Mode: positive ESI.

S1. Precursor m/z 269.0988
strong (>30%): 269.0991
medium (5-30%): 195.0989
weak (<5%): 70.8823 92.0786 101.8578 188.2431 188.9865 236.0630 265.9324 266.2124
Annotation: Best ion formula, uncertain: C11H18NaO6+. This scan alone may not settle the call. It comes off at 668 s.

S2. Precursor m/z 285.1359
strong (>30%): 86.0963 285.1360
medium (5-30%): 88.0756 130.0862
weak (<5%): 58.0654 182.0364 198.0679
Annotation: Candidate ion formulas, none certain: C14H22ClN2O2+ (90% of fragment height); C13H22N2O3P+ (94% of fragment height). If right, neutral C14H21ClN2O2, [M+H]+. Under C14H22ClN2O2+: fragment formulas: 198.0679 C10H13ClNO+, 130.0862 C6H12NO2+, 88.0756 C4H10NO+, 86.0963 C5H12N+, 58.0654 C3H8N+. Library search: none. It comes off at 673 s.

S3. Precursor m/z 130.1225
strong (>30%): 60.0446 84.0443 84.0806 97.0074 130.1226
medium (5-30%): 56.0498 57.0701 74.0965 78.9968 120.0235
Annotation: Ion C7H16NO+, likely [M+H]+ of C7H15NO; structure open. It comes off at 668 s.

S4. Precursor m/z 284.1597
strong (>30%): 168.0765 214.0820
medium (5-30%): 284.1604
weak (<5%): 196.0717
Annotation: Candidate ion formulas, none certain: C13H22N3O4+ (95% of fragment height). If right, neutral C13H21N3O4, [M+H]+. Under C13H22N3O4+: fragments: 214.0820 C8H12N3O4+, 168.0765 C7H10N3O2+. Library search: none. It comes off at 671 s.

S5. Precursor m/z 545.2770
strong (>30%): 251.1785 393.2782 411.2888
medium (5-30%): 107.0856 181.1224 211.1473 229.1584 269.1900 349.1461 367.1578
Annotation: By mass alone: 107.0856 C8H11+. No formula scored well. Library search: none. It comes off at 643 s.

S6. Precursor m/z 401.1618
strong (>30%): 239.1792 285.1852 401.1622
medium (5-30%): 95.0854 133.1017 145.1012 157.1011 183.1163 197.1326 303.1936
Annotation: By mass alone: 157.1011 C12H13+, 145.1012 C11H13+, 95.0854 C7H11+. Candidate ion formulas, none certain: C21H26N2O4P+ (78% of fragment height). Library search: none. It comes off at 669 s.

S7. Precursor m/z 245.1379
strong (>30%): 85.0647 [C5H9O+] 199.1886
medium (5-30%): 73.0647 [C4H9O+] 115.0752 [C6H11O2+] 143.0703 [C7H11O3+] 198.1851 245.1371 [C12H21O5+ (precursor)]
weak (<5%): 127.0752
Annotation: The ion is C12H21O5+. (p = 0.98). It comes off at 659 s.

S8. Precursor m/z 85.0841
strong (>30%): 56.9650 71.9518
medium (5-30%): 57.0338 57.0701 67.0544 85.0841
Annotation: The ion is C5H10N+. The selected precursor is its M+1 isotope peak. It comes off at 666 s.

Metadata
Species: Homo sapiens
Preparation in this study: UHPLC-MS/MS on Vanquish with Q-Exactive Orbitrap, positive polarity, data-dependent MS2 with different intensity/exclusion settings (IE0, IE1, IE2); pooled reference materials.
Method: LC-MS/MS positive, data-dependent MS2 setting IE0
Material: cord serum
Project: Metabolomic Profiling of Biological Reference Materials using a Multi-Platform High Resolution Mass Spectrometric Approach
Tags: Metabolomics, Biofluid
Repository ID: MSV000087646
